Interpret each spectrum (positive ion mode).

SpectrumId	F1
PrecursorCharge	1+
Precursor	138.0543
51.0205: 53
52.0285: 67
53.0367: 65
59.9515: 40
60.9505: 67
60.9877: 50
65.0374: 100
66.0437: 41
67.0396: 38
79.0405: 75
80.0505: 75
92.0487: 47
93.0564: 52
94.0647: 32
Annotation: Ion formula C7H8NO2+; adduct and structure open. A better scan would help confirm this. Much of the strong signal is not assigned to this ion. It comes off at 102 s.

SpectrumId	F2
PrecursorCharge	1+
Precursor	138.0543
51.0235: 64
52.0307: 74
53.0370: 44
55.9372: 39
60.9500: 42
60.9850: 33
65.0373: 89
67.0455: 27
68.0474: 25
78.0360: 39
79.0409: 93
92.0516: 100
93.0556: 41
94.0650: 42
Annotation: Ion formula C7H8NO2+; adduct and structure open. A better scan would help confirm this. It comes off at 114 s.

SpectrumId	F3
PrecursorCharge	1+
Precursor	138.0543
51.0233: 33 = C4H3+ loss of C3H5NO2
53.0391: 83 = C4H5+ loss of C3H3NO2
55.9355: 46
60.9868: 100
65.0412: 70
66.0355: 45
66.0461: 29
68.0481: 25 = C4H6N+ loss of C3H2O2
78.0335: 87 = C5H4N+ loss of C2H4O2
79.0408: 55
80.0485: 25 = C5H6N+ loss of C2H2O2
92.0508: 81 = C6H6N+ loss of CH2O2
93.0564: 55
94.0643: 28 = C6H8N+ loss of CO2
Annotation: Ion formula C7H8NO2+; adduct and structure open. Likely class: Pyridines and derivatives. (p = 1.00). It comes off at 100 s.

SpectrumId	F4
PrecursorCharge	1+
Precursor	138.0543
51.0228: 38 = C4H3+ loss of C3H5NO2
52.0295: 83
53.0401: 49
60.9875: 100
62.9827: 40
65.0395: 54 = C5H5+ loss of C2H3NO2
66.0341: 31 = C4H4N+ loss of C3H4O2
66.0459: 92
78.0356: 100
79.0420: 68
80.0468: 54
92.0479: 77 = C6H6N+ loss of CH2O2
93.0558: 79
94.0642: 45 = C6H8N+ loss of CO2
Annotation: Ion formula C7H8NO2+; adduct and structure open. Likely class: Pyridines and derivatives. (p = 1.00). It comes off at 102 s.

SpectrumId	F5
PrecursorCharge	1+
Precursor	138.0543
51.0224: 39 = C4H3+ loss of C3H5NO2
52.0300: 31
53.0384: 46 = C4H5+ loss of C3H3NO2
58.9511: 32
60.9487: 55
60.9856: 100
62.9812: 29
65.0379: 71 = C5H5+ loss of C2H3NO2
66.0436: 18
67.0542: 20 = C5H7+ loss of C2HNO2
78.0334: 28 = C5H4N+ loss of C2H4O2
79.0413: 30
92.0482: 68 = C6H6N+ loss of CH2O2
94.0657: 42 = C6H8N+ loss of CO2
Annotation: Ion formula C7H8NO2+; adduct and structure open. (p = 1.00). It comes off at 93 s.

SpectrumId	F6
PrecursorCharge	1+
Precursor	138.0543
52.0301: 64
53.0405: 30
58.9528: 21
60.9500: 77
65.0377: 70 = C5H5+ loss of C2H3NO2
66.0331: 67 = C4H4N+ loss of C3H4O2
66.0440: 79
67.0432: 22
78.0333: 100 = C5H4N+ loss of C2H4O2
79.0404: 31
92.0489: 47 = C6H6N+ loss of CH2O2
94.0606: 52
95.0596: 19
105.0173: 21
Annotation: Ion formula C7H8NO2+; adduct and structure open. Likely class: Pyridines and derivatives. A better scan would help confirm this. (p = 0.98). It comes off at 113 s.

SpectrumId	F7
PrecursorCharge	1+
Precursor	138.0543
51.0222: 68 = C4H3+ loss of C3H5NO2
52.0301: 23
53.0377: 77 = C4H5+ loss of C3H3NO2
60.9510: 54
60.9857: 100
65.0376: 95 = C5H5+ loss of C2H3NO2
66.0332: 37 = C4H4N+ loss of C3H4O2
66.0437: 36
67.0463: 25
78.0316: 56
92.0486: 51 = C6H6N+ loss of CH2O2
93.0561: 46
94.0632: 34
95.0642: 36
Annotation: Ion formula C7H8NO2+; adduct and structure open. (p = 1.00). It comes off at 100 s.

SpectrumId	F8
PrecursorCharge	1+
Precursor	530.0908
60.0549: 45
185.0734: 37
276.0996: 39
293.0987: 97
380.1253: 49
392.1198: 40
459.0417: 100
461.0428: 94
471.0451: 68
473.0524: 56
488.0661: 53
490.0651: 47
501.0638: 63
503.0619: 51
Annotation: Unknown. It comes off at 104 s.

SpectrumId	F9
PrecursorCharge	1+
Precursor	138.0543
51.0228: 36 = C4H3+ loss of C3H5NO2
52.0300: 23
53.0381: 54 = C4H5+ loss of C3H3NO2
55.9333: 18
60.9502: 57
60.9861: 100
62.9480: 23
65.0400: 53 = C5H5+ loss of C2H3NO2
66.0365: 28
78.0325: 24 = C5H4N+ loss of C2H4O2
79.0413: 64
92.0490: 28 = C6H6N+ loss of CH2O2
93.0572: 58
94.0655: 24 = C6H8N+ loss of CO2
Annotation: Ion formula C7H8NO2+; adduct and structure open. Likely class: Pyridines and derivatives. (p = 1.00). It comes off at 94 s.

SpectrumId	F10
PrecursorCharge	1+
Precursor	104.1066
53.0003: 6
53.0110: 5
56.0465: 12
58.0656: 100 = C3H8N+ loss of C2H6O
60.0794: 6 = C3H10N+ loss of C2H4O
62.9842: 3
65.0365: 4
74.9177: 21
77.0300: 6
Annotation: Ion formula C5H14NO+; adduct and structure open. Likely class: Organonitrogen compounds. A better scan would help confirm this. (p = 0.98). It comes off at 89 s.

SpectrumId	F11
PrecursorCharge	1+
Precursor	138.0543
51.0231: 22 = C4H3+ loss of C3H5NO2
52.0306: 44
53.0378: 94 = C4H5+ loss of C3H3NO2
59.9532: 26
60.9505: 28
60.9866: 100
65.0366: 57
66.0439: 28
67.0418: 18
78.0323: 89 = C5H4N+ loss of C2H4O2
79.0405: 87
92.0497: 70 = C6H6N+ loss of CH2O2
93.0566: 52
94.0658: 55 = C6H8N+ loss of CO2
Annotation: Ion formula C7H8NO2+; adduct and structure open. Likely class: Pyridines and derivatives. (p = 1.00). It comes off at 112 s.

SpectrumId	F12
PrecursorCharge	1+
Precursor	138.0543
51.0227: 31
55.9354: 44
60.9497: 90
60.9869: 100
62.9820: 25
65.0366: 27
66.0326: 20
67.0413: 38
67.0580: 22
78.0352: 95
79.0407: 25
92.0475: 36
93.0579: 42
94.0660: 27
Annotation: Ion formula C7H8NO2+; adduct and structure open. A better scan would help confirm this. Much of the strong signal is not assigned to this ion. It comes off at 90 s.

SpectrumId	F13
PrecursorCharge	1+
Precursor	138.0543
51.0219: 33 = C4H3+ loss of C3H5NO2
52.0298: 54
53.0375: 87 = C4H5+ loss of C3H3NO2
55.9348: 16
60.9526: 18
60.9866: 100
61.0111: 17
65.0384: 66 = C5H5+ loss of C2H3NO2
66.0483: 19
67.0435: 19
79.0419: 37
80.0465: 19
92.0500: 43 = C6H6N+ loss of CH2O2
94.0639: 22 = C6H8N+ loss of CO2
Annotation: Ion formula C7H8NO2+; adduct and structure open. (p = 1.00). It comes off at 90 s.

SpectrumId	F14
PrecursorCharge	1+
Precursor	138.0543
52.0304: 30
53.0383: 28 = C4H5+ loss of C3H3NO2
55.9336: 24
59.9537: 22
60.9861: 100
62.9804: 19
65.0385: 69 = C5H5+ loss of C2H3NO2
66.0343: 39 = C4H4N+ loss of C3H4O2
66.0457: 29
67.0416: 21
78.0342: 62 = C5H4N+ loss of C2H4O2
79.0416: 62
92.0517: 62
94.0665: 51 = C6H8N+ loss of CO2
Annotation: Ion formula C7H8NO2+; adduct and structure open. (p = 1.00). It comes off at 95 s.

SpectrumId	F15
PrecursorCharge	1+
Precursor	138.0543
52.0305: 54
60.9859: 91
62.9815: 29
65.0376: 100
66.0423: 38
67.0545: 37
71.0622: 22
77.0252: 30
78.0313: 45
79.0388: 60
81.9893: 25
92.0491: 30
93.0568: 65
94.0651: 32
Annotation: Ion formula C7H8NO2+; adduct and structure open. Much of the strong signal is not assigned to this ion. It comes off at 107 s.

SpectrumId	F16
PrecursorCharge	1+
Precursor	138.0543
51.0234: 23 = C4H3+ loss of C3H5NO2
52.0304: 37
53.0400: 49 = C4H5+ loss of C3H3NO2
60.9506: 32
60.9870: 100
62.9823: 29
65.0396: 61 = C5H5+ loss of C2H3NO2
66.0321: 14
67.0525: 21
78.0339: 48 = C5H4N+ loss of C2H4O2
79.0428: 53
80.0478: 27
92.0481: 53 = C6H6N+ loss of CH2O2
94.0657: 29 = C6H8N+ loss of CO2
Annotation: Ion formula C7H8NO2+; adduct and structure open. Likely class: Pyridines and derivatives. (p = 1.00). It comes off at 98 s.

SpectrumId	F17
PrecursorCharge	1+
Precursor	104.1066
53.0398: 14 = C4H5+ loss of CH9NO
58.0648: 100 = C3H8N+ loss of C2H6O
59.0737: 9
60.9831: 23
62.9817: 18
65.0384: 8
74.9182: 27
78.0434: 15
79.0515: 5
100.9353: 4
Annotation: Ion formula probably C5H14NO+. (p = 0.83). It comes off at 108 s.

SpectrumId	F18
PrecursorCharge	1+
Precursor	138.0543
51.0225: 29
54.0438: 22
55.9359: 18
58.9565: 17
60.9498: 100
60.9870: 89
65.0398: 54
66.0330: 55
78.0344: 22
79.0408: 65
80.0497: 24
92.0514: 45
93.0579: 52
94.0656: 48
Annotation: Ion formula C7H8NO2+; adduct and structure open. It comes off at 91 s.

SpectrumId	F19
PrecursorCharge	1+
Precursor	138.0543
51.0253: 24
52.0317: 55
53.0382: 31 = C4H5+ loss of C3H3NO2
60.9499: 24
60.9877: 100
65.0391: 69 = C5H5+ loss of C2H3NO2
66.0345: 38 = C4H4N+ loss of C3H4O2
67.0428: 45
78.0325: 28 = C5H4N+ loss of C2H4O2
79.0418: 68
80.0440: 26
92.0502: 30 = C6H6N+ loss of CH2O2
94.0271: 27
94.0707: 33
Annotation: Ion formula C7H8NO2+; adduct and structure open. Likely class: Pyridines and derivatives. (p = 1.00). It comes off at 97 s.

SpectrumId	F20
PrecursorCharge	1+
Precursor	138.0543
50.0147: 14
51.0222: 18 = C4H3+ loss of C3H5NO2
53.0368: 30
56.0469: 8
60.9502: 18
61.0105: 10
63.9958: 8
65.0385: 100 = C5H5+ loss of C2H3NO2
66.0428: 25
78.0334: 58 = C5H4N+ loss of C2H4O2
79.0414: 20
80.0471: 10
92.0522: 41
94.0661: 34 = C6H8N+ loss of CO2
Annotation: Ion formula C7H8NO2+; adduct and structure open. Likely class: Pyridines and derivatives. A better scan would help confirm this. (p = 0.98). It comes off at 115 s.

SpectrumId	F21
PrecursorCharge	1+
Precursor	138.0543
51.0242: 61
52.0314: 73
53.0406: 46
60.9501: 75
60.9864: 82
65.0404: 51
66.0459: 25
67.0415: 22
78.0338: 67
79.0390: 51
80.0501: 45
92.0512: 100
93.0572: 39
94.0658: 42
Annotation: Ion formula C7H8NO2+; adduct and structure open. It comes off at 101 s.

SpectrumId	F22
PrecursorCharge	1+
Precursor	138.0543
51.0225: 59 = C4H3+ loss of C3H5NO2
52.0302: 38
55.9336: 38
60.9517: 29
60.9874: 100
61.9517: 29
65.0391: 43 = C5H5+ loss of C2H3NO2
66.0468: 18
67.0537: 37 = C5H7+ loss of C2HNO2
78.0341: 74 = C5H4N+ loss of C2H4O2
79.0420: 85
80.0494: 27 = C5H6N+ loss of C2H2O2
92.0517: 32
93.0574: 37
Annotation: Ion formula C7H8NO2+; adduct and structure open. Likely class: Pyridines and derivatives. (p = 1.00). It comes off at 97 s.

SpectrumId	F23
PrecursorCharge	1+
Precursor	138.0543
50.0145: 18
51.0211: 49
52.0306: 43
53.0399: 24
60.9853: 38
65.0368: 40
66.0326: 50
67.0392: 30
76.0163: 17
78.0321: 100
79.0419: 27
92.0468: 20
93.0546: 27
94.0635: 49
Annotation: Ion formula C7H8NO2+; adduct and structure open. A better scan would help confirm this. Much of the strong signal is not assigned to this ion. It comes off at 109 s.

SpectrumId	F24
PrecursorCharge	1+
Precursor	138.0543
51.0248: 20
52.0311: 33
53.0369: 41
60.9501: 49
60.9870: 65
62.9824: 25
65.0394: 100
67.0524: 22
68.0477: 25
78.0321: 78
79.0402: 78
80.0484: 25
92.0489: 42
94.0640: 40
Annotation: Ion formula C7H8NO2+; adduct and structure open. Much of the strong signal is not assigned to this ion. It comes off at 92 s.

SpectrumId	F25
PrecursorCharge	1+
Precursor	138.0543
51.0258: 18
52.0309: 72
52.9425: 21
53.0368: 31
60.9503: 55
60.9874: 100
65.0392: 31 = C5H5+ loss of C2H3NO2
66.0324: 62 = C4H4N+ loss of C3H4O2
66.0420: 27
78.0330: 67 = C5H4N+ loss of C2H4O2
79.0409: 71
80.0481: 42 = C5H6N+ loss of C2H2O2
92.0494: 53 = C6H6N+ loss of CH2O2
93.0567: 43
Annotation: Ion formula C7H8NO2+; adduct and structure open. Likely class: Pyridines and derivatives. (p = 1.00). It comes off at 96 s.

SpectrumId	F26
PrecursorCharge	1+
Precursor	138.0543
52.0200: 27
52.0275: 21
53.0376: 42 = C4H5+ loss of C3H3NO2
60.9500: 16
60.9848: 80
62.9845: 28
65.0383: 100 = C5H5+ loss of C2H3NO2
66.0365: 20
66.0445: 16
78.0326: 71 = C5H4N+ loss of C2H4O2
79.0413: 29
92.0497: 41 = C6H6N+ loss of CH2O2
93.0558: 30
94.0649: 21 = C6H8N+ loss of CO2
Annotation: Ion formula C7H8NO2+; adduct and structure open. Likely class: Pyridines and derivatives. A better scan would help confirm this. (p = 0.98). It comes off at 92 s.

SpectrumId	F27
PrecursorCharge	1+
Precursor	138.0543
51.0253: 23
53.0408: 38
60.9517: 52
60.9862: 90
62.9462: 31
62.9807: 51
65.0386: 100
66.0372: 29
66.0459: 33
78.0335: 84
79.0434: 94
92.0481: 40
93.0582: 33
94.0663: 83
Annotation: Ion formula C7H8NO2+; adduct and structure open. A better scan would help confirm this. Much of the strong signal is not assigned to this ion. It comes off at 101 s.

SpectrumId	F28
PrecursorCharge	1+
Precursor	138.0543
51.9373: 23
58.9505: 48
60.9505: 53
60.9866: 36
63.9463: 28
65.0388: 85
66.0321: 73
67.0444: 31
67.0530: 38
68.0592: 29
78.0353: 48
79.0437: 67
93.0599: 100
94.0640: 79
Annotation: Ion formula C7H8NO2+; adduct and structure open. A better scan would help confirm this. Much of the strong signal is not assigned to this ion. It comes off at 112 s.

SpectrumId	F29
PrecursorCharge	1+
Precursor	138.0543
51.0229: 28 = C4H3+ loss of C3H5NO2
52.0311: 32
53.0370: 36 = C4H5+ loss of C3H3NO2
60.9507: 38
60.9871: 99
65.0392: 100 = C5H5+ loss of C2H3NO2
66.0464: 97
67.0526: 30
68.0558: 25
78.0321: 62
79.0411: 68
92.0507: 82 = C6H6N+ loss of CH2O2
93.0549: 65
94.0637: 27 = C6H8N+ loss of CO2
Annotation: Ion formula C7H8NO2+; adduct and structure open. Likely class: Pyridines and derivatives. A better scan would help confirm this. (p = 0.98). It comes off at 93 s.

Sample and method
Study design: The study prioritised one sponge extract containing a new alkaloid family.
Sample: method: UPLC-QTOF MS/MS, Agilent 6545; run type: standard
Project: Marine Specimens Lab
